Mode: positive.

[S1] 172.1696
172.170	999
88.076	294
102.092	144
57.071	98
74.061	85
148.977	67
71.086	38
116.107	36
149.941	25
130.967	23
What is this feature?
Likely Decanamide, CCCCCCCCCC(N)=O (C10H21NO, [M+H]+). RT 496 s.
Annotated peaks: 57.071: C4H9+ (piece *CCCC); 71.086: C5H11+ (piece *CCCCC); 74.061: C3H8NO+; 88.076: C4H10NO+ (piece *CCCC(N)=O); 102.092: C5H12NO+ (piece *CCCCC(N)=O); 116.107: C6H14NO+ (piece *CCCCCC(N)=O); 172.170: precursor
Structure candidates for C10H21NO [M+H]+, most likely first: 72% Decanamide, CCCCCCCCCC(N)=O; 28% not listed

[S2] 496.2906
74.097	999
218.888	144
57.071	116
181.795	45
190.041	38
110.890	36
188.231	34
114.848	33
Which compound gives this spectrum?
Low-mass fragments fit 74.097 C4H12N+. Formula candidates: C26H42NO8+ (37% of fragment height). RT 498 s.

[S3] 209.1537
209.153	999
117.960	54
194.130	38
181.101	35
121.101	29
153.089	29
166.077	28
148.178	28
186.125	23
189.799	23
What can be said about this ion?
Ion formula probably C13H21O2+. A better scan would help confirm this. RT 498 s.

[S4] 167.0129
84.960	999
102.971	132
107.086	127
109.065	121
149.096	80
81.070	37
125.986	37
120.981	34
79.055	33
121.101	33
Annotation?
Probably not a sample metabolite as such: calcium adduct ion, CaC5H7N2O2+. RT 499 s.

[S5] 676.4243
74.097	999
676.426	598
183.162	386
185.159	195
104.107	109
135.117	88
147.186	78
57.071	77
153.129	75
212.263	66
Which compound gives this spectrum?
Low-mass fragments fit 135.117 C10H15+, 104.107 C5H14NO+, 74.097 C4H12N+. RT 500 s.

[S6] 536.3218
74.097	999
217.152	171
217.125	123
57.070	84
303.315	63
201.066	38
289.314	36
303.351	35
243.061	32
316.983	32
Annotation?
Low-mass fragments fit 74.097 C4H12N+, 57.070 C4H9+. RT 503 s.

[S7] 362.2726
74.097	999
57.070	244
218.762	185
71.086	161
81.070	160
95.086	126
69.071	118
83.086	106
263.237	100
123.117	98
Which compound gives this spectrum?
Low-mass fragments fit 95.086 C7H11+, 83.086 C6H11+, 81.070 C6H9+, 74.097 C4H12N+, 71.086 C5H11+, 57.070 C4H9+. Formula candidates: C19H40NO3S+ (70% of fragment height). RT 504 s.

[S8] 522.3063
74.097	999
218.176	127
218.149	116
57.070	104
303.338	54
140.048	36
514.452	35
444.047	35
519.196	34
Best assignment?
Ion formula probably C28H44NO8+. RT 505 s.
Annotated peaks: 57.070: C4H9+; 74.097: C4H12N+; 218.176: C11H24NO3+

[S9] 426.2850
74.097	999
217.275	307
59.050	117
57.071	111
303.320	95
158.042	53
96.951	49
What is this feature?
Ion formula probably C23H40NO6+. RT 505 s.
Annotated peaks: 57.071: C4H9+; 59.050: C3H7O+; 74.097: C4H12N+

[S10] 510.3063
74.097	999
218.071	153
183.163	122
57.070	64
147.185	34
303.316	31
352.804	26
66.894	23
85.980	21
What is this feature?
Low-mass fragments fit 74.097 C4H12N+, 57.070 C4H9+. RT 505 s.

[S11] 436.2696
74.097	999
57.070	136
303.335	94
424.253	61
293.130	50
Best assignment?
Low-mass fragments fit 74.097 C4H12N+, 57.070 C4H9+. Formula candidates: C24H38NO6+ (64% of fragment height). RT 505 s.

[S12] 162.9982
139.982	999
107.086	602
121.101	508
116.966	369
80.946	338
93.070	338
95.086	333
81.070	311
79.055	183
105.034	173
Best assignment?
Reads as inorganic or metal-containing ion. A better scan would help confirm this. RT 507 s.

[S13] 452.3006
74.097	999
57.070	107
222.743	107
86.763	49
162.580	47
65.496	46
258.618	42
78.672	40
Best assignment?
Ion formula probably C25H42NO6+. RT 507 s.
Annotated peaks: 57.070: C4H9+; 74.097: C4H12N+

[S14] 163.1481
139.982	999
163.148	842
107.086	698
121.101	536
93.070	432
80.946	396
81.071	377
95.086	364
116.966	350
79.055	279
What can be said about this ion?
The ion is C12H19+. May be an in-source fragment. RT 507 s.
Annotated peaks: 79.055: C6H7+; 81.071: C6H9+; 93.070: C7H9+; 95.086: C7H11+; 107.086: C8H11+; 121.101: C9H13+; 163.148: precursor

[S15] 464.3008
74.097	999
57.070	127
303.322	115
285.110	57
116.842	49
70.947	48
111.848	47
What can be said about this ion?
The ion is C26H42NO6+. A better scan would help confirm this. RT 511 s.
Annotated peaks: 57.070: C4H9+

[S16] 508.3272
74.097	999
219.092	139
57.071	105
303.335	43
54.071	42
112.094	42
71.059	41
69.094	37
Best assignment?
Ion formula probably C28H46NO7+. Another ion of the same compound would help confirm this. RT 511 s.
Annotated peaks: 57.071: C4H9+; 74.097: C4H12N+

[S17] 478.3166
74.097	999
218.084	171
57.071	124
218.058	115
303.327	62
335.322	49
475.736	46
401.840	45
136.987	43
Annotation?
Low-mass fragments fit 74.097 C4H12N+. Formula candidates: C27H44NO6+ (48% of fragment height). RT 514 s.

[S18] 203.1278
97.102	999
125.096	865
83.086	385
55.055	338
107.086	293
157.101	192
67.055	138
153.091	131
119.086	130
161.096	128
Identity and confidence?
[M+H]+ of C10H18O4; best candidate, uncertain: COC(=O)CCCCCCCC(=O)O. RT 514 s.
Annotated peaks: 55.055: C4H7+; 67.055: C5H7+; 83.086: C6H11+; 97.102: C7H13+; 107.086: C8H11+; 119.086: C9H11+; 125.096: C8H13O+; 153.091: C9H13O2+
Structure candidates for C10H18O4 [M+H]+, most likely first: 63% COC(=O)CCCCCCCC(=O)O; 9% Sebacic acid, O=C(O)CCCCCCCCC(=O)O; 28% not listed

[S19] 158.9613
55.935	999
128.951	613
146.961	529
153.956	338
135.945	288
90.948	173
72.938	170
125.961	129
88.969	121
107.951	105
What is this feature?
Reads as inorganic or metal-containing ion. RT 515 s.

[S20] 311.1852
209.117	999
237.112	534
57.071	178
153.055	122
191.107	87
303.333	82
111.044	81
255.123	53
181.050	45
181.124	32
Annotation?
C17H27O5+; most likely C17H26O5 as [M+H]+. No structure assigned. RT 515 s.
Annotated peaks: 57.071: C4H9+; 111.044: C6H7O2+; 153.055: C8H9O3+; 181.050: C9H9O4+; 191.107: C12H15O2+; 209.117: C12H17O3+; 255.123: C13H19O5+

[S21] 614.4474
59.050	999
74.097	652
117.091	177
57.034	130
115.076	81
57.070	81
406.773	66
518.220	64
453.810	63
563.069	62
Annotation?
Ion formula probably C30H64NO11+. RT 516 s.
Annotated peaks: 57.034: C3H5O+; 57.070: C4H9+; 59.050: C3H7O+; 115.076: C6H11O2+; 117.091: C6H13O2+

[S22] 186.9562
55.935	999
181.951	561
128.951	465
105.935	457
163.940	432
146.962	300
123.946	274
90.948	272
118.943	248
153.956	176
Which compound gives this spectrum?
Reads as inorganic or metal-containing ion. RT 517 s.

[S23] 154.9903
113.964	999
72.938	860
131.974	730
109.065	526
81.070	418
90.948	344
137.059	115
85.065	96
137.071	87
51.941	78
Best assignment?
Probably not a sample metabolite as such: iron adduct ion, FeC4H7N2O+. RT 517 s.

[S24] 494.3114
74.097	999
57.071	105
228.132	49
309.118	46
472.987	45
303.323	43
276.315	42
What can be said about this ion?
Ion formula probably C27H44NO7+. Another ion of the same compound would help confirm this. RT 518 s.
Annotated peaks: 57.071: C4H9+; 74.097: C4H12N+

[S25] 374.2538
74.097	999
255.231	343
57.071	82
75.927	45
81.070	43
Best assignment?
Ion formula probably C19H36NO6+. RT 521 s.
Annotated peaks: 57.071: C4H9+; 74.097: C4H12N+; 81.070: C6H9+

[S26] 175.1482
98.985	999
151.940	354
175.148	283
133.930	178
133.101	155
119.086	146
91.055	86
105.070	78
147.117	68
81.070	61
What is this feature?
The ion is C13H19+. A better scan would help confirm this. Much of the strong signal is not assigned to this ion. RT 523 s.

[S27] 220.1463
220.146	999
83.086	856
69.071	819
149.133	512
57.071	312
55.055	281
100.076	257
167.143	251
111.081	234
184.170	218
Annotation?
Mass differences fit HCl to 184.170. Low-mass fragments fit 167.143 C11H19O+, 149.133 C11H17+, 111.081 C7H11O+, 100.076 C5H10NO+, 83.086 C6H11+, 69.071 C5H9+. RT 526 s.

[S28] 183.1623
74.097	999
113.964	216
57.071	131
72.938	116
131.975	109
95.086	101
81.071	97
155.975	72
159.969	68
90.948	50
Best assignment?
Low-mass fragments fit 74.097 C4H12N+. RT 526 s.

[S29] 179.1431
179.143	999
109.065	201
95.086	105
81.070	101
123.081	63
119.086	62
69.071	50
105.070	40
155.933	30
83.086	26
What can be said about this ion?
C12H19O+; most likely C12H18O as [M+H]+. No structure assigned. RT 527 s.
Annotated peaks: 69.071: C5H9+; 81.070: C6H9+; 83.086: C6H11+; 95.086: C7H11+; 105.070: C8H9+; 109.065: C7H9O+; 119.086: C9H11+; 123.081: C8H11O+; 179.143: precursor

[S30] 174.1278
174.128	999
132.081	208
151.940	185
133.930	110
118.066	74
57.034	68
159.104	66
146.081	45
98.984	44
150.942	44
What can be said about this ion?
Likely 2,2,4-Trimethyl-1,2-dihydroquinoline, CC1=CC(C)(C)Nc2ccccc21 (C12H15N, [M+H]+). RT 528 s.

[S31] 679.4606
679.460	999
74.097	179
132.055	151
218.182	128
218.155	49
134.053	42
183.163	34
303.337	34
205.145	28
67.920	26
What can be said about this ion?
The ion is C33H68NaO12+. Another ion of the same compound would help confirm this. RT 530 s.

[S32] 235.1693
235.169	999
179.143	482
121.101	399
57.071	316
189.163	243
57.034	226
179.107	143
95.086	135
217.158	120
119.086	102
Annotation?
C15H23O2+; most likely C15H22O2 as [M+H]+. No structure assigned. RT 531 s.
Annotated peaks: 57.034: C3H5O+; 57.071: C4H9+; 95.086: C7H11+; 119.086: C9H11+; 121.101: C9H13+; 179.107: C11H15O2+; 179.143: C12H19O+; 217.158: C15H21O+; 235.169: precursor

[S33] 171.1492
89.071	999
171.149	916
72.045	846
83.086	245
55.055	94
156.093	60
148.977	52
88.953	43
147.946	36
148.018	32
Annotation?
[M+H]+ of C9H18N2O; best candidate, uncertain: 3-Cyclohexyl-1,1-dimethylurea, CN(C)C(=O)NC1CCCCC1. RT 533 s.
Annotated peaks: 55.055: C4H7+; 72.045: C3H6NO+; 83.086: C6H11+; 89.071: C3H9N2O+; 171.149: precursor
Structure candidates for C9H18N2O [M+H]+, most likely first: 50% 3-Cyclohexyl-1,1-dimethylurea, CN(C)C(=O)NC1CCCCC1; 50% not listed

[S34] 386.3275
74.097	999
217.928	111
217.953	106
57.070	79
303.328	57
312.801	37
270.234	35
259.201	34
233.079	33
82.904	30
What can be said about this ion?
Low-mass fragments fit 74.097 C4H12N+, 57.070 C4H9+. Formula candidates: C22H44NO4+ (41% of fragment height). RT 534 s.

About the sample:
Source given for the study: environmental samples
MS platform: Q Exactive
Method: LC-MS/MS positive mode, Q Exactive
Material: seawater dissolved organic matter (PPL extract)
Setting: CTD cast seawater
Data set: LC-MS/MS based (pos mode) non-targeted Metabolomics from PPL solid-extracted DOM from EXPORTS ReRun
